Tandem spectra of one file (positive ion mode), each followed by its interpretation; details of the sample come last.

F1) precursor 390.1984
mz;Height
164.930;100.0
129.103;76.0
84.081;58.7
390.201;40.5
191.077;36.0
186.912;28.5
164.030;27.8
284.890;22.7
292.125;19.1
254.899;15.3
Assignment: Small ions: 129.103 C6H13N2O+, 84.081 C5H10N+. It comes off at 37 s.

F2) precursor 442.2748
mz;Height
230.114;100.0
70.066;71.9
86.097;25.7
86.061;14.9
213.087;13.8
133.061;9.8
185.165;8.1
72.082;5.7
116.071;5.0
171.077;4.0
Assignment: Formula candidates: C22H40N3O4S+ (91% of fragment height). Small ions: 116.071 C5H10NO2+, 86.097 C5H12N+, 86.061 C4H8NO+, 72.082 C4H10N+, 70.066 C4H8N+. It comes off at 67 s.

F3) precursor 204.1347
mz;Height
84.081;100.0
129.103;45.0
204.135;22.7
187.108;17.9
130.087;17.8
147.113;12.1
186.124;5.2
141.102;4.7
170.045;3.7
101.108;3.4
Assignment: [M+H]+ of C8H17N3O3; a weak lead is GK dipeptide, NCCCCC(NC(=O)CN)C(=O)O or something close to it. Likely class: Carboxylic acids and derivatives. It comes off at 36 s.
Peaks: m/z 84.081 C5H10N+; m/z 129.103 C6H13N2O+ (loss of C2H5NO2); m/z 130.087 C6H12NO2+ (loss of C2H6N2O); m/z 141.102 C7H13N2O+ (loss of CH5NO2); m/z 147.113 C6H15N2O2+ (loss of C2H3NO); m/z 186.124 C8H16N3O2+ (loss of H2O); m/z 187.108 C8H15N2O3+ (loss of NH3); m/z 204.135 C8H18N3O3+ precursor
Candidates for C8H17N3O3 [M+H]+, with the chance of each: 51% GK dipeptide, NCCCCC(NC(=O)CN)C(=O)O; 10% lysylglycine, NCCCCC(N)C(=O)NCC(=O)O; 39% not listed

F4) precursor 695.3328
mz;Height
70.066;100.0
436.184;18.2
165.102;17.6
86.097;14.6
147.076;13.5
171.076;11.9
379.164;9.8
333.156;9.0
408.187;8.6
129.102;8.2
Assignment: Ion formula probably C30H47N8O11+. It comes off at 255 s.
Peaks: m/z 70.066 C4H8N+; m/z 86.097 C5H12N+; m/z 129.102 C6H13N2O+; m/z 147.076 C5H11N2O3+; m/z 165.102 C9H13N2O+; m/z 171.076 C7H11N2O3+; m/z 379.164 C18H19N8O2+

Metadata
Organism: Bacteroides thetaiotaomicron
MS platform: Q Exactive
Method: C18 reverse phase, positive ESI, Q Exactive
Extract: methanol-water 1:1
Treatment: no chemical mixture (control)
Time: 24 h
Strain: VPI-5482
Dataset: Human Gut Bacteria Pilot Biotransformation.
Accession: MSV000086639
